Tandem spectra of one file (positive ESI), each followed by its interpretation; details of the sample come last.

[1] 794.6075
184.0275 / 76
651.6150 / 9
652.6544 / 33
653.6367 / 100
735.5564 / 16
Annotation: Best ion formula, uncertain: C46H85NO7P+. This scan alone may not settle the call. Retention 20.6 min.

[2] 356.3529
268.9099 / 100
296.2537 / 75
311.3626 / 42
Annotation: Ion formula C22H46NO2+; adduct and structure open. Retention 9.0 min.

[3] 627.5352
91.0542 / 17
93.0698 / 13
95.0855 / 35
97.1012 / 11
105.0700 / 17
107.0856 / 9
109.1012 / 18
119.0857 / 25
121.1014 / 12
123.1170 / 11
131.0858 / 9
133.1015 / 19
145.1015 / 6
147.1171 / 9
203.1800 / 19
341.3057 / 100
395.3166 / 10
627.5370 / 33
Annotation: Best ion formula, uncertain: C41H71O4+. Retention 18.0 min.
Fragment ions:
  m/z 627.5370 C41H71O4+ precursor
  m/z 395.3166 C24H43O4+
  m/z 341.3057 C21H41O3+
  m/z 203.1800 C15H23+
  m/z 147.1171 C11H15+
  m/z 145.1015 C11H13+
  m/z 133.1015 C10H13+
  m/z 131.0858 C10H11+
  m/z 123.1170 C9H15+
  m/z 121.1014 C9H13+
  m/z 119.0857 C9H11+
  m/z 109.1012 C8H13+
  m/z 107.0856 C8H11+
  m/z 105.0700 C8H9+
  m/z 97.1012 C7H13+
  m/z 95.0855 C7H11+
  m/z 93.0698 C7H9+
  m/z 91.0542 C7H7+

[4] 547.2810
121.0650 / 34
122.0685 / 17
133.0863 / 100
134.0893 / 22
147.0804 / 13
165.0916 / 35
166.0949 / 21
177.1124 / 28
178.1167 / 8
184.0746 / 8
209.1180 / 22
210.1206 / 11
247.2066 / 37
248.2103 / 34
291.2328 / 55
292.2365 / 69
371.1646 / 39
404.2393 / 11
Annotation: Low-mass fragments fit 165.0916 C10H13O2+, 133.0863 C6H13O3+, 121.0650 C8H9O+. Commonly read as 133.0863 (polyethylene glycol unit), though other structures fit. Candidate ion formulas, none certain: C32H39N2O6+ (87% of fragment height). Retention 6.7 min.

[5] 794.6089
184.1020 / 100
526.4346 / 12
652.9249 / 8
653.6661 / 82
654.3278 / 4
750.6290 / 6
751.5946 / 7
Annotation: Best ion formula, uncertain: C46H85NO7P+. This scan alone may not settle the call. Confidence 0.83. Retention 21.9 min.

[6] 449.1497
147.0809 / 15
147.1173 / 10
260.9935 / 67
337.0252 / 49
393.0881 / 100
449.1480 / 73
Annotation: Precursor loses C4H8 to 393.0881. Low-mass fragments fit 147.1173 C11H15+. Candidate ion formulas, none certain: C20H25N4O6S+ (80% of fragment height). Retention 5.3 min.

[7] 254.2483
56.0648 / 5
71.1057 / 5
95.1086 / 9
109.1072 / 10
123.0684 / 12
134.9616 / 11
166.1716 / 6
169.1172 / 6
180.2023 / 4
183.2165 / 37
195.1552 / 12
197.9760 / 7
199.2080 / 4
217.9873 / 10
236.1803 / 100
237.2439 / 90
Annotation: Ion formula C16H32NO+; adduct and structure open. This scan alone may not settle the call. Some main peaks are unassigned, so the spectrum may be mixed. Retention 6.9 min.

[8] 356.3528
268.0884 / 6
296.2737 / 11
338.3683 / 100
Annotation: Ion formula C22H46NO2+; adduct and structure open. Retention 17.4 min.

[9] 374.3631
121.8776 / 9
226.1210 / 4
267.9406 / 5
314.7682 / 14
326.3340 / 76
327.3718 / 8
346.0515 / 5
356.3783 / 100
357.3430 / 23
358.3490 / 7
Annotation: Best ion formula, uncertain: C22H48NO3+. Some main peaks are unassigned, so the spectrum may be mixed. Retention 10.0 min.

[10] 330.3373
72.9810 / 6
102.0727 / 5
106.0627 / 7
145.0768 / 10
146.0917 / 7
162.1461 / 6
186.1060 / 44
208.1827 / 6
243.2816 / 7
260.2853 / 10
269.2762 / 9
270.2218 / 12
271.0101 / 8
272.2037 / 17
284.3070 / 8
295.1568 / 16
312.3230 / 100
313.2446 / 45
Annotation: Best ion formula, uncertain: C20H44NO2+. Retention 7.4 min.

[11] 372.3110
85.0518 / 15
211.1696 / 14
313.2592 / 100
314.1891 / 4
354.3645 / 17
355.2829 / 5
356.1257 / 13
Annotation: Ion formula C21H42NO4+; adduct and structure open. This scan alone may not settle the call. Retention 6.1 min.

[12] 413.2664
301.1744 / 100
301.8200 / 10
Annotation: Best ion formula, uncertain: C24H38NaO4+. Some main peaks are unassigned, so the spectrum may be mixed. Retention 12.2 min.

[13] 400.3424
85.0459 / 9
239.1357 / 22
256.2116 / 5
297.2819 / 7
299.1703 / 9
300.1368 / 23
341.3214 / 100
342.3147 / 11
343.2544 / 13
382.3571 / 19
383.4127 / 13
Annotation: Best ion formula, uncertain: C23H46NO4+. Some main peaks are unassigned, so the spectrum may be mixed. Retention 7.5 min.

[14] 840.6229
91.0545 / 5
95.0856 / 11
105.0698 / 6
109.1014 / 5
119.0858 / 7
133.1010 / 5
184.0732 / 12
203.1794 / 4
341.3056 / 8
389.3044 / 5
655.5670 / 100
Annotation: Low-mass fragments fit 133.1010 C10H13+, 119.0858 C9H11+, 105.0698 C8H9+, 95.0856 C7H11+. Retention 19.2 min.

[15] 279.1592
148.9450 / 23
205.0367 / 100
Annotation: Best ion formula, uncertain: C16H23O4+. Some main peaks are unassigned, so the spectrum may be mixed. Retention 17.8 min.

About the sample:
Sample origin: Homo sapiens
Mass spectrometer: LTQ Orbitrap Velos
Study design: Lipidomics of human cell lines to see how Zika virus infection changes host lipids, especially sphingolipids. Huh7 cells were mock or Zika infected for 24 and 48 h, HEK293T cells expressed ZIKV NS4B versus empty vector, and Huh7 cells were treated with sphingolipid synthesis inhibitors versus vehicle.
Time: 72 h
Material: cultured cells (lipid extract)
Strain: Huh7 cell line
Method: positive ion mode lipidomics, LC-MS/MS
Dose: 5 uM
Dataset: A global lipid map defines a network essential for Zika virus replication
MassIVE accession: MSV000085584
